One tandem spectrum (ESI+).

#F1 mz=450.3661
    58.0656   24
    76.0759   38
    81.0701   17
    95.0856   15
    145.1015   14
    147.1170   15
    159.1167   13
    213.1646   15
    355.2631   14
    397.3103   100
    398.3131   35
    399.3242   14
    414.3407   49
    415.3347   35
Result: Low-mass fragments fit 159.1167 C12H15+, 147.1170 C11H15+, 145.1015 C11H13+, 95.0856 C7H11+, 81.0701 C6H9+, 76.0759 C3H10NO+, 58.0656 C3H8N+. No confident formula. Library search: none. Elutes at 274 s.

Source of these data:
Sample origin: Mus musculus
Mass spectrometer: Q-Exactive
Preparation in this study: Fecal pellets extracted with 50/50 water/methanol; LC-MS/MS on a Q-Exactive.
Extract: 50/50 water/methanol
Setting: In chamber
Time: collection 9
Cage: 6
Treatment: intermittent hypoxia (IHH)
Medium: high-fat diet
Dose: 6 weeks
Material: feces
Genotype: LDLR knockout
Latitude and longitude as deposited: 32.84 N, 117.26 W
Title: Mouse Fecal Metabolites
Keywords: Mouse, Fecal, Feces
Accession: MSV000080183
